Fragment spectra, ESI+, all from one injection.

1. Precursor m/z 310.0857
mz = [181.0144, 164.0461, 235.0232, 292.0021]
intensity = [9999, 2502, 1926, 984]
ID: Formula candidates: C13H16N3O4S+ (50% of fragment height). Top candidate: [M+H]+ of C13H15N3O4S. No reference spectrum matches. Retention 1282 s. Collision energy 35.

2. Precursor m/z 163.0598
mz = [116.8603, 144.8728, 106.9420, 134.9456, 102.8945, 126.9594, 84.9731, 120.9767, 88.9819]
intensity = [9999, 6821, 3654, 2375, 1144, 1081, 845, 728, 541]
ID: Tentative composition C6H11O5+. Another ion of the same compound would help confirm this. Much of the strong signal is not assigned to this ion. The spectrum may be mixed. Retention 1341 s. Collision energy 35.

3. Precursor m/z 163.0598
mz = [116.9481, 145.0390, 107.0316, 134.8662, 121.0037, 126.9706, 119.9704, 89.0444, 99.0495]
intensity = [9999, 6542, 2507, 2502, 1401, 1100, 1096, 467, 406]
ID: Tentative composition C6H11O5+. A better scan would help confirm this. Much of the strong signal is not assigned to this ion. The spectrum may be mixed. Retention 1310 s. Collision energy 35.

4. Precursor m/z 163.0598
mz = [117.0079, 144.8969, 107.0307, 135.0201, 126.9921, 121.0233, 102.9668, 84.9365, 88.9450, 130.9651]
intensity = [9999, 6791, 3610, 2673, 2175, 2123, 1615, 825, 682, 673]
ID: Tentative composition C6H11O5+. A better scan would help confirm this. Much of the strong signal is not assigned to this ion. The spectrum may be mixed. Retention 1307 s. Collision energy 35.

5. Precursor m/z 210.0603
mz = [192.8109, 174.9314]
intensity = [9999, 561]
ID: The ion is C6H12NO7+. A better scan would help confirm this. Much of the strong signal is not assigned to this ion. Retention 1283 s. Collision energy 35.

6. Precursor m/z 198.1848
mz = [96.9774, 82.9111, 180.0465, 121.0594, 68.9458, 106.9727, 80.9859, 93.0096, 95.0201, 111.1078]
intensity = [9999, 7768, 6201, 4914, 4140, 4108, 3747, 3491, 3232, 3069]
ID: No confident formula. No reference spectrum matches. The spectrum may be mixed. Retention 1333 s. Collision energy 35.

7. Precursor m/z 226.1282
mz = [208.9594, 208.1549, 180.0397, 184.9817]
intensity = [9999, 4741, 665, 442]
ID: Tentative composition C8H20NO6+. A better scan would help confirm this. Much of the strong signal is not assigned to this ion. The spectrum may be mixed. Retention 1339 s. Collision energy 35.

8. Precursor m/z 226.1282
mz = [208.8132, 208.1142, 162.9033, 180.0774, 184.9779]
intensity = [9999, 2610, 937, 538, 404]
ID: Tentative composition C8H20NO6+. A better scan would help confirm this. Much of the strong signal is not assigned to this ion. The spectrum may be mixed. Retention 1342 s. Collision energy 35.

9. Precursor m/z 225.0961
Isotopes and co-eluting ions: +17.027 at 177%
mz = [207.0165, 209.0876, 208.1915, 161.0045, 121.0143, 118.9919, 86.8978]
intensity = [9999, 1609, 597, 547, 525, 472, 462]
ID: Reads as siloxane background ion. A better scan would help confirm this. Estimated probability 0.93. Retention 1325 s. Collision energy 35.

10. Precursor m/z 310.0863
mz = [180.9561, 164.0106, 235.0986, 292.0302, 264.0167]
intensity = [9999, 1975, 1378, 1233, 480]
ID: Tentative composition C13H16N3O4S+. A better scan would help confirm this. Much of the strong signal is not assigned to this ion. Retention 1347 s. Collision energy 35.

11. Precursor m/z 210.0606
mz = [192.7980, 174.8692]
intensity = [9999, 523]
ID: The ion is C6H12NO7+. A better scan would help confirm this. Much of the strong signal is not assigned to this ion. Retention 1286 s. Collision energy 35.

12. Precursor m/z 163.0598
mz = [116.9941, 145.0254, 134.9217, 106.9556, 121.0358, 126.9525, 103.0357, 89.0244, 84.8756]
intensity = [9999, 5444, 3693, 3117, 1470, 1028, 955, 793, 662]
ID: Tentative composition C6H11O5+. Another ion of the same compound would help confirm this. Much of the strong signal is not assigned to this ion. The spectrum may be mixed. Retention 1344 s. Collision energy 35.

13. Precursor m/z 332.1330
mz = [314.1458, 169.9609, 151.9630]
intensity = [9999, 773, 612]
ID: Tentative composition C14H22NO8+. A better scan would help confirm this. Much of the strong signal is not assigned to this ion. Retention 1320 s. Collision energy 35.

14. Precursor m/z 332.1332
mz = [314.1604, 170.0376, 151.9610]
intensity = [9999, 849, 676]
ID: Tentative composition C14H22NO8+. A better scan would help confirm this. Much of the strong signal is not assigned to this ion. Retention 1322 s. Collision energy 35.

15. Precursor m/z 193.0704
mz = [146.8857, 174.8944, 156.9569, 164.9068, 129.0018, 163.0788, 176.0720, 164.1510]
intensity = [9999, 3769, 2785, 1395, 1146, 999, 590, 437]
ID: Tentative composition C7H13O6+. A better scan would help confirm this. Much of the strong signal is not assigned to this ion. Retention 1335 s. Collision energy 35.

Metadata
Listed for the study as a whole: Petroselinum crispum, blank sample
Acquired on: LTQ-FT (Thermo Fisher Scientific)
Run details: tissue: shoot; treatment: greenhouse grown, 34S labeled; organism: Petroselinum crispum
Study: LC-MS analysis of parsley
